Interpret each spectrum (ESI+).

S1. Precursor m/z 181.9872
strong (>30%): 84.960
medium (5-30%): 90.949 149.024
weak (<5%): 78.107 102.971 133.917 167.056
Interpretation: Likely inorganic or metal-containing ion. This scan alone may not settle the call. Observed at 6.5 min.

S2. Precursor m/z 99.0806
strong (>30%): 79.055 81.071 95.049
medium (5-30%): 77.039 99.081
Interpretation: C6H11O+; most likely C6H10O as [M+H]+. No structure assigned. Observed at 6.5 min.

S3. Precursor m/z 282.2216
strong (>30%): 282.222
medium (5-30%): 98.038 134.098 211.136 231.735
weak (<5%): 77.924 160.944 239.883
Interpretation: C20H28N+; most likely C20H27N as [M+H]+. No structure assigned. This scan alone may not settle the call. Observed at 6.6 min.
Peak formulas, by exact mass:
- 134.098: C9H12N+
- 211.136: C15H17N+•
- 282.222: C20H28N+ (precursor)

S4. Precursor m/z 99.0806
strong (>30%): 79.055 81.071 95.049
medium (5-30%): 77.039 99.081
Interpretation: C6H11O+; most likely C6H10O as [M+H]+. No structure assigned. Observed at 6.6 min.

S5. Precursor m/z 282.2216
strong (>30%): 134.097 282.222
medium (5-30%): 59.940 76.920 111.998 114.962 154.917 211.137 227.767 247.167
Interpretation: C20H28N+; most likely C20H27N as [M+H]+. No structure assigned. Observed at 6.7 min.

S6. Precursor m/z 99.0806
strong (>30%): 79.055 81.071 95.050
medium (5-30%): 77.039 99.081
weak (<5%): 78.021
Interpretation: C6H11O+; most likely C6H10O as [M+H]+. No structure assigned. Observed at 6.7 min.

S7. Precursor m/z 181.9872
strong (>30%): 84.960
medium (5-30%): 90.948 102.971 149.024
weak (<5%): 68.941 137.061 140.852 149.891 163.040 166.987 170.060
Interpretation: Likely inorganic or metal-containing ion. This scan alone may not settle the call. Observed at 6.7 min.

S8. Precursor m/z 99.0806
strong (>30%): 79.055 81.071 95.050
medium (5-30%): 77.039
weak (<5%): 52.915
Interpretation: C6H11O+; most likely C6H10O as [M+H]+. No structure assigned. Observed at 6.7 min.

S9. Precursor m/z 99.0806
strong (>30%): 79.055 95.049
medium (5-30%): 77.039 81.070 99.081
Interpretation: C6H11O+; most likely C6H10O as [M+H]+. No structure assigned. Observed at 6.8 min.

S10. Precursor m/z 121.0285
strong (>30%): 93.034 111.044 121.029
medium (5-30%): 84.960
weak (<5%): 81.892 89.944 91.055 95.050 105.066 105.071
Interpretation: Composition C7H5O2+; not identified further. Observed at 6.8 min.

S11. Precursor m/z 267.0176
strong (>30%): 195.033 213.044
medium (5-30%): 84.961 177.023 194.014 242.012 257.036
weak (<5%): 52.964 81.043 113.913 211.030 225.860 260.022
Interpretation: Reads as calcium adduct ion (CaC10H11O6+). Observed at 6.8 min.

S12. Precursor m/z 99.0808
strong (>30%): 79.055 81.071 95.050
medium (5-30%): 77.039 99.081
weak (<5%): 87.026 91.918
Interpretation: C6H11O+; most likely C6H10O as [M+H]+. No structure assigned. Observed at 6.9 min.

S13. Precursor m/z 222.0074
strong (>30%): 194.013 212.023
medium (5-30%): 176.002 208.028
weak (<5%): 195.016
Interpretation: Reads as calcium adduct ion (CaC8H8NO4+). Observed at 6.9 min.

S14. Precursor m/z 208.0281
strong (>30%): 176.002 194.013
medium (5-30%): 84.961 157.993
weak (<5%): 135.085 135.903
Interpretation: Reads as calcium adduct ion (CaC8H10NO3+). Observed at 6.9 min.

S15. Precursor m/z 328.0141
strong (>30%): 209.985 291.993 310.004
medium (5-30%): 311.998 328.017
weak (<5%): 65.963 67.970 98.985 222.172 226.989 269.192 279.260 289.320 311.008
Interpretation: C14H12Cl2NO4+; most likely C14H11Cl2NO4 as [M+H]+. No structure assigned. Observed at 6.9 min.
Peak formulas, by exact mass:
- 98.985: CH4ClO3+
- 291.993: C14H8Cl2NO2+
- 310.004: C14H10Cl2NO3+
- 328.017: C14H12Cl2NO4+ (precursor)
Possible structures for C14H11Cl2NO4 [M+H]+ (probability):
- O=C(O)c1ccccc1Nc1c(Cl)cc(O)c(CO)c1Cl, p=0.21
- something else, p=0.79

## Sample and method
Acquired on: Thermo Fusion
Sample: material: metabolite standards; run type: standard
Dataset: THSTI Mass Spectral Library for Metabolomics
